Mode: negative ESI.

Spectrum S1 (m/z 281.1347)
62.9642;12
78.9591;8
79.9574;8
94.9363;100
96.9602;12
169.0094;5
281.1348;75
Ion C12H26O3PS-, likely [M-H]- of C12H27O3PS; structure open. Observed at 0.6 min. Energy setting: 77.
Peak assignments: 78.9591 = O3P-; 169.0094 = C4H10O3PS- (C8H16 lost); 281.1348 = C12H26O3PS- (precursor)
Ranked candidates for C12H27O3PS [M-H]-: CCCCCCCCCCCCOP(O)(O)=S (0.20); CCCCCCOP(O)(=S)OCCCCCC (0.07); CCCCC(C)OP(O)(=S)OC(C)CCCC (0.03); other (0.70)

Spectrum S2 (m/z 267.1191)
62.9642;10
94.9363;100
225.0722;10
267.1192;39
Ion C11H24O3PS-, likely [M-H]- of C11H25O3PS; structure open. Observed at 0.6 min. Energy setting: 77.
Peak assignments: 225.0722 = C8H18O3PS- (C3H6 lost); 267.1192 = C11H24O3PS- (precursor)
Ranked candidates for C11H25O3PS [M-H]-: CCCCCCCCCCCOP(O)(O)=S (0.27); CCCCC(CC)COP(O)(=S)OC(C)C (0.16); CCCCCCCCOP(O)(=S)OCCC (0.12); other (0.45)

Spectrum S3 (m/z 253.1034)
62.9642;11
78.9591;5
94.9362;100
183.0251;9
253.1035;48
Ion C10H22O3PS-, likely [M-H]- of C10H23O3PS; structure open. Observed at 0.6 min. Energy setting: 77.
Peak assignments: 78.9591 = O3P- (C10H22S lost); 183.0251 = C5H12O3PS- (C5H10 lost); 253.1035 = C10H22O3PS- (precursor)
Ranked candidates for C10H23O3PS [M-H]-: CCCCCCCCCCOP(O)(O)=S (0.20); CCCCCOP(O)(=S)OCCCCC (0.12); CCCC(C)OP(O)(=S)OC(C)CCC (0.06); other (0.62)

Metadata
Source: Mus musculus
MS platform: Thermo orbitrap exploris 240
Preparation in this study: Cells extracted with cold methanol containing D8-Phe, chloroform/water partition, 10-kDa filtration of aqueous phase; HILIC (BEH Amide) Vanquish coupled to Orbitrap Exploris 240, negative mode.
Genotype: control (empty vector)
Time: 24 h
Material: differentiated brown adipocytes
Treatment: 13C-labelled BCAA (Leu, Ile, Val) tracer
Run details: Cell
Study: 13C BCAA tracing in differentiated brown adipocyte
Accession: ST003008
